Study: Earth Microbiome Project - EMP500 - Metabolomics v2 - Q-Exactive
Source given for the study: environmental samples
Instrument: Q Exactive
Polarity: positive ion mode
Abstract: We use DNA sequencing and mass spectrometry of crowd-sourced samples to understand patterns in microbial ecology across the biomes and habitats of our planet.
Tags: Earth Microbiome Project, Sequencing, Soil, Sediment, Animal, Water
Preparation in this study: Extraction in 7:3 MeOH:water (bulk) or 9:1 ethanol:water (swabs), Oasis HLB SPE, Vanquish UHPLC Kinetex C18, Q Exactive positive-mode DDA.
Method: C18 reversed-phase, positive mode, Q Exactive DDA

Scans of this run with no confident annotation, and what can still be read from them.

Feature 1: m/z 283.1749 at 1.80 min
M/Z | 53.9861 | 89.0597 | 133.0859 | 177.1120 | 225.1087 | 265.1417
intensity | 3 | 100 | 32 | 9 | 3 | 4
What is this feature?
Likely Hexaethylene glycol, OCCOCCOCCOCCOCCOCCO (C12H26O7, [M+H]+). Class: Organooxygen compounds. Confidence 0.82.
Peaks:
- 89.0597 = C4H9O2+
- 133.0859 = C6H13O3+
- 177.1120 = C8H17O4+
Chance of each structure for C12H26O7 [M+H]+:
- 82% Hexaethylene glycol, OCCOCCOCCOCCOCCOCCO
- 18% none of these

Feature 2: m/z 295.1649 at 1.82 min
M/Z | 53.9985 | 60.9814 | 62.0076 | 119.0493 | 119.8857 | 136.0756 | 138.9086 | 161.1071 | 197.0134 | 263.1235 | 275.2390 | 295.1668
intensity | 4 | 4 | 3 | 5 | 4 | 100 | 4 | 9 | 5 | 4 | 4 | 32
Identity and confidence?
Likely formula C15H22N2O4 ([M+H]+, ion C15H23N2O4+). Class: Carboxylic acids and derivatives. Confidence 0.81.
Peaks:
- 119.0493 = C8H7O+
- 136.0756 = C8H10NO+
- 161.1071 = C10H13N2+
- 295.1668 = C15H23N2O4+ (precursor)
Chance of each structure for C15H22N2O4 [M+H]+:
- 17% H-Tyr-Leu-OH, CC(C)CC(NC(=O)C(N)Cc1ccc(O)cc1)C(=O)O
- 7% H-Tyr-Ile-OH, CCC(C)C(NC(=O)C(N)Cc1ccc(O)cc1)C(=O)O
- 76% none of these

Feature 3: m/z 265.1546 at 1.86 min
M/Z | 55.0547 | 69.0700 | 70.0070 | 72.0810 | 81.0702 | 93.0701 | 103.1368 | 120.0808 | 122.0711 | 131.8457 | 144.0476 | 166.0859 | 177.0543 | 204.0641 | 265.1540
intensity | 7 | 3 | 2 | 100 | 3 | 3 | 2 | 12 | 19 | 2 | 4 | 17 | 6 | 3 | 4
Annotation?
Likely Valylphenylalanine, CC(C)C(N)C(=O)NC(Cc1ccccc1)C(=O)O or a close isomer (C14H20N2O3, [M+H]+). Class: Carboxylic acids and derivatives. Confidence 0.75.
Peaks:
- 55.0547 = C4H7+
- 72.0810 = C4H10N+
- 120.0808 = C8H10N+
- 166.0859 = C9H12NO2+ (C5H9NO lost)
- 177.0543 = C10H9O3+ (C4H12N2 lost)
- 265.1540 = C14H21N2O3+ (precursor)
Chance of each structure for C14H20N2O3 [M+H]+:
- 75% Valylphenylalanine, CC(C)C(N)C(=O)NC(Cc1ccccc1)C(=O)O
- 25% none of these

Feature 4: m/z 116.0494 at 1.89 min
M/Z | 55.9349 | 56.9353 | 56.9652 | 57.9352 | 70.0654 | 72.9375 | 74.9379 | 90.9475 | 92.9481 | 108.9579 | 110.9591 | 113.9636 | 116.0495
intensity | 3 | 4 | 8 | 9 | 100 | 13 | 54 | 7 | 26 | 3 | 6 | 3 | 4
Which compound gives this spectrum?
The ion is C8H6N+. Another ion of the same compound would help confirm this. Some main peaks are unassigned, so the spectrum may be mixed.

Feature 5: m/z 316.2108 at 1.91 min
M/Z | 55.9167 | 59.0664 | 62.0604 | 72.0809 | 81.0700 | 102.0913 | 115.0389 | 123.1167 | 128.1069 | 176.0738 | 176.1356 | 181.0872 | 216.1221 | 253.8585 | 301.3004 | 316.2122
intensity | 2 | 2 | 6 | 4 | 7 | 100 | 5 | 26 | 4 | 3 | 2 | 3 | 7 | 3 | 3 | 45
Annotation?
Likely formula C16H29NO5 ([M+H]+, ion C16H30NO5+). Class: Fatty Acyls. Confidence 0.88.
Peaks:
- 62.0604 = C2H8NO+
- 81.0700 = C6H9+
- 102.0913 = C5H12NO+
- 115.0389 = C5H7O3+
- 123.1167 = C9H15+
- 128.1069 = C7H14NO+
- 216.1221 = C10H18NO4+
- 316.2122 = C16H30NO5+ (precursor)
Chance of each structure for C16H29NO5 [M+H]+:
- 11% COC(=O)CCC(=O)OCCN1C(C)(C)CC(O)CC1(C)C
- 3% CC1(C)CC(OC(=O)CCCC(=O)O)CC(C)(C)N1CCO (in silico)
- 3% COC(=O)CCC(=O)OC1CC(C)(C)N(CCO)C(C)(C)C1 (in silico)
- 83% none of these

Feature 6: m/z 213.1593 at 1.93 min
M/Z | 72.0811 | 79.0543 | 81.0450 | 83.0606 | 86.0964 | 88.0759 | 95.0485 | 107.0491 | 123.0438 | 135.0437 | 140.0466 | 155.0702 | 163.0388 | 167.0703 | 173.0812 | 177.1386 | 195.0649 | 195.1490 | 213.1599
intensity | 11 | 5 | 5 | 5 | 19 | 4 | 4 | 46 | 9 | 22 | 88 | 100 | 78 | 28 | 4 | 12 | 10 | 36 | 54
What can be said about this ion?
Likely formula C11H20N2O2 ([M+H]+, ion C11H21N2O2+). Some main peaks are unassigned, so the spectrum may be mixed.

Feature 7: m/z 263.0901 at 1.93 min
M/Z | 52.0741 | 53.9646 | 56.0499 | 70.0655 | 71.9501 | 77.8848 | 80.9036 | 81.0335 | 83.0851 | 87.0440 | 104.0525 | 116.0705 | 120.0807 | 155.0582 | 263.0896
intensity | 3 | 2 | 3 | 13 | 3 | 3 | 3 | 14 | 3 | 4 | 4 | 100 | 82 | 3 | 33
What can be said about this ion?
By mass alone: 120.0807 C8H10N+, 116.0705 C5H10NO2+, 81.0335 C5H5O+, 70.0655 C4H8N+. Possible markers: 120.0807 (phenylalanine immonium).

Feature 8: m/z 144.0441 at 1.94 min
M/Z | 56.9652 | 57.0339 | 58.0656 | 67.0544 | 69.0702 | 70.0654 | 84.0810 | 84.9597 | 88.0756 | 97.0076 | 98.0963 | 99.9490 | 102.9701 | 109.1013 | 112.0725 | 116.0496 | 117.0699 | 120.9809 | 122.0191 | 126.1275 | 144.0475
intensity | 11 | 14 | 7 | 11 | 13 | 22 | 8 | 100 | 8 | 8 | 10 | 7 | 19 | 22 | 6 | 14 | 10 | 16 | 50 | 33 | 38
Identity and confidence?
Tentative composition C9H6NO+. A better scan would help confirm this.

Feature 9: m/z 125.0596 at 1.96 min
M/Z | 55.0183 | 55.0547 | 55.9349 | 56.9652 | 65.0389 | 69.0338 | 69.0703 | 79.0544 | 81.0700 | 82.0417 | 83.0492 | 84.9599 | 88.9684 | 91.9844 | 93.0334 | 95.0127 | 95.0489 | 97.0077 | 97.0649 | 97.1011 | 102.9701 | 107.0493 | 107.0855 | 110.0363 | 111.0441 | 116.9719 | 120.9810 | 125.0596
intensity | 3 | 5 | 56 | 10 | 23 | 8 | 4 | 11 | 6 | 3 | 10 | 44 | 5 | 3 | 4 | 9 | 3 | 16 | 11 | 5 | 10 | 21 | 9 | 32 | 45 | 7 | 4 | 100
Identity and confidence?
The ion is C7H9O2+. May be an in-source fragment. Confidence 1.00.
Peaks:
- 55.0183 = C3H3O+ (C4H6O lost)
- 55.0547 = C4H7+ (C3H2O2 lost)
- 65.0389 = C5H5+ (C2H4O2 lost)
- 69.0338 = C4H5O+ (C3H4O lost)
- 69.0703 = C5H9+ (C2O2 lost)
- 79.0544 = C6H7+ (CH2O2 lost)
- 81.0700 = C6H9+ (CO2 lost)
- 83.0492 = C5H7O+ (C2H2O lost)
- 93.0334 = C6H5O+ (CH4O lost)
- 95.0127 = C5H3O2+ (C2H6 lost)
- 95.0489 = C6H7O+ (CH2O lost)
- 97.0649 = C6H9O+ (CO lost)
- 107.0493 = C7H7O+ (H2O lost)
- 110.0363 = C6H6O2+•
- 111.0441 = C6H7O2+ (CH2 lost)
- 125.0596 = C7H9O2+ (precursor)

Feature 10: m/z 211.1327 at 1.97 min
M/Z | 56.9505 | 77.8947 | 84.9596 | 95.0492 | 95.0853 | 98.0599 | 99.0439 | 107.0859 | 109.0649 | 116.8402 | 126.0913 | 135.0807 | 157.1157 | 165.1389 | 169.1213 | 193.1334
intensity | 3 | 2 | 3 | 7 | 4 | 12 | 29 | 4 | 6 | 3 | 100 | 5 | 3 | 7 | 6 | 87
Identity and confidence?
Tentative composition C12H19O3+. A better scan would help confirm this. Some main peaks are unassigned, so the spectrum may be mixed.

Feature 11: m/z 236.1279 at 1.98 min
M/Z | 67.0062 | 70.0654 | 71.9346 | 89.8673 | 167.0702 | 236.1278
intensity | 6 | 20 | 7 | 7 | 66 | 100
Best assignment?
Likely formula C13H17NO3 ([M+H]+, ion C13H18NO3+). Confidence 0.88.
Peaks:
- 70.0654 = C4H8N+
- 167.0702 = C9H11O3+ (C4H7N lost)
- 236.1278 = C13H18NO3+ (precursor)
Chance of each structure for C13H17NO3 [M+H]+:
- 10% 2-[(6-methoxy-1,3-benzodioxol-4-yl)methyl]pyrrolidine, COc1cc(CC2CCCN2)c2c(c1)OCO2
- 9% CCCc1oc(C(=O)O)cc1CN1CC=CC1 (in silico)
- 3% CCCc1oc(C(=O)O)cc1CN1C=CCC1 (in silico)
- 78% none of these

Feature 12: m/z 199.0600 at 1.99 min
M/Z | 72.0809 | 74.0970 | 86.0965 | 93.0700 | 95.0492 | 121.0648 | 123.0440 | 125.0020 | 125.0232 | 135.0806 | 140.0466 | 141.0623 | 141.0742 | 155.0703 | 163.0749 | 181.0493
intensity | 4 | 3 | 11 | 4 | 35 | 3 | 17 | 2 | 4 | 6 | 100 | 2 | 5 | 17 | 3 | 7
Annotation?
Mass differences fit CO2 to 155.0703. By mass alone: 155.0703 C8H11O3+, 123.0440 C7H7O2+, 95.0492 C6H7O+.

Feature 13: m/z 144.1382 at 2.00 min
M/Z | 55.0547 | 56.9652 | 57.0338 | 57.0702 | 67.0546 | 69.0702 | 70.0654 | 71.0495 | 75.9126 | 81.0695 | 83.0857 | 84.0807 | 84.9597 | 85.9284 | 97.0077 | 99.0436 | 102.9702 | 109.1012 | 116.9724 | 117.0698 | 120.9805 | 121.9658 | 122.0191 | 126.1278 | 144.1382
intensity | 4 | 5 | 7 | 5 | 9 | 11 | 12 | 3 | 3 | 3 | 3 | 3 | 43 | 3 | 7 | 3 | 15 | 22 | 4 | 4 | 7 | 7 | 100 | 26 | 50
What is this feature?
Likely formula C8H17NO ([M+H]+, ion C8H18NO+).

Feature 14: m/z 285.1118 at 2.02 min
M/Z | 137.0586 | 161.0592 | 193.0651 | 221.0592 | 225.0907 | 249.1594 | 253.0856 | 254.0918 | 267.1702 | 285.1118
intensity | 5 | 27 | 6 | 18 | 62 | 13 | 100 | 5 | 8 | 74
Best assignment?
Tentatively guaiacyl chalcone, COc1cc(C=CC(O)c2ccc(O)c(OC)c2)ccc1O or a related isomer (C17H18O5, [M+H-H2O]+). Confidence 0.51.
Peaks:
- 161.0592 = C10H9O2+
- 193.0651 = C14H9O+ (C3H8O3 lost)
- 221.0592 = C15H9O2+ (C2H8O2 lost)
- 225.0907 = C15H13O2+ (C2H4O2 lost)
- 253.0856 = C16H13O3+ (CH4O lost)
- 285.1118 = C17H17O4+ (precursor)
Chance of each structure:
- 48% guaiacyl chalcone, COc1cc(C=CC(O)c2ccc(O)c(OC)c2)ccc1O as [M+H-H2O]+
- 4% COc1cc(C=C=Cc2ccc(O)c(OC)c2)ccc1O as [M+H]+
- 48% none of these

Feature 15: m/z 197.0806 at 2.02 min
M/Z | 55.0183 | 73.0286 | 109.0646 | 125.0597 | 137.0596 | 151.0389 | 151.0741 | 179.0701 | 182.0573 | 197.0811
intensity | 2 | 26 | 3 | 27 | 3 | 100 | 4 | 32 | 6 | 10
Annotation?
[M+H]+ of C10H12O4; best candidate, uncertain: beta-Hydroxypropiovanillone, COc1cc(C(=O)CCO)ccc1O. Class: Organooxygen compounds. Confidence 0.58.
Peaks:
- 73.0286 = C3H5O2+
- 125.0597 = C7H9O2+ (C3H4O2 lost)
- 151.0389 = C8H7O3+ (C2H6O lost)
- 179.0701 = C10H11O3+ (H2O lost)
- 197.0811 = C10H13O4+ (precursor)
Chance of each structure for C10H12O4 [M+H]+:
- 58% beta-Hydroxypropiovanillone, COc1cc(C(=O)CCO)ccc1O
- 3% 3-hydroxy-1-(3-hydroxy-4-methoxyphenyl)propan-1-one, COc1ccc(C(=O)CCO)cc1O
- 39% none of these

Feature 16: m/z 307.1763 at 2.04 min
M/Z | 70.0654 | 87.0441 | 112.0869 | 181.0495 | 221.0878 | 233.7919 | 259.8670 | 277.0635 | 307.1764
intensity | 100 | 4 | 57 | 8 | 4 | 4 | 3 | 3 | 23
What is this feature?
Likely formula C15H22N4O3 ([M+H]+, ion C15H23N4O3+). Confidence 0.79.
Peaks:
- 70.0654 = C4H8N+
- 112.0869 = C5H10N3+
- 307.1764 = C15H23N4O3+ (precursor)

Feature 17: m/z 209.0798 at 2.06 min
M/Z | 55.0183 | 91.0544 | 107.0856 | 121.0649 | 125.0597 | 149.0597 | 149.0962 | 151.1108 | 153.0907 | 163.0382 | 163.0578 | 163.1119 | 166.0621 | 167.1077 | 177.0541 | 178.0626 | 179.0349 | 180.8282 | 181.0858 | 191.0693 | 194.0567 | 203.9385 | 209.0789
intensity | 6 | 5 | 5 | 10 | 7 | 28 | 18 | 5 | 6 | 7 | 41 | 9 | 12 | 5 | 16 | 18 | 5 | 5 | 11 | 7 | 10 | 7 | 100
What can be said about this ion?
Mass differences fit CO to 181.0858, CH4O to 177.0541, C2H6O to 163.0382, C2H4O2 to 149.0597. By mass alone: 149.0962 C10H13O+, 125.0597 C7H9O2+, 121.0649 C8H9O+, 107.0856 C8H11+, 91.0544 C7H7+, 55.0183 C3H3O+.

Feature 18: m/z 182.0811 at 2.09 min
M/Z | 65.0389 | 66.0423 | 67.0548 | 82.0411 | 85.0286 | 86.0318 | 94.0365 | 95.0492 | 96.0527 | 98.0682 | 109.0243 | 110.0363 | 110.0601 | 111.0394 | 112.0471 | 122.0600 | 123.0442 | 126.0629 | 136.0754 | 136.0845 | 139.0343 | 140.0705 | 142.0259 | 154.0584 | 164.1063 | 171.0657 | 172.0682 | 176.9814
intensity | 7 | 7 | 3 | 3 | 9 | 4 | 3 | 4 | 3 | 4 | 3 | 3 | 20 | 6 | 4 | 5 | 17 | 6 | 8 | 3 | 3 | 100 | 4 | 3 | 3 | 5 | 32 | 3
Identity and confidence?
Likely formula C9H11NO3 ([M+H]+, ion C9H12NO3+). Confidence 0.86.
Peaks:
- 65.0389 = C5H5+
- 85.0286 = C4H5O2+ (C5H7NO lost)
- 110.0601 = C6H8NO+ (C3H4O2 lost)
- 122.0600 = C7H8NO+ (C2H4O2 lost)
- 123.0442 = C7H7O2+ (C2H5NO lost)
- 136.0754 = C8H10NO+ (CH2O2 lost)
- 140.0705 = C7H10NO2+ (C2H2O lost)

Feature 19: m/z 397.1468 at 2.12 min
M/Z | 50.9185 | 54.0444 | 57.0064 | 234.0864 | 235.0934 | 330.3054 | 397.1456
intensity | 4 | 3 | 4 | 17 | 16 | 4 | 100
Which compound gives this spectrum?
Tentative composition C17H26NaO9+. Confidence 0.80.
Peaks:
- 234.0864 = C11H15NaO4+•
- 235.0934 = C11H16NaO4+
- 397.1456 = C17H26NaO9+ (precursor)
Chance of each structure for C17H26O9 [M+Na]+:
- 22% Dihydrosyringin, COc1cc(CCCO)cc(OC)c1OC1OC(CO)C(O)C(O)C1O
- 17% CCC(O)c1cc(OC)c(OC2OC(CO)C(O)C(O)C2O)c(OC)c1
- 5% COc1cc(CCCO)cc(CO)c1OC1OC(CO)C(O)C(O)C1O
- 56% none of these
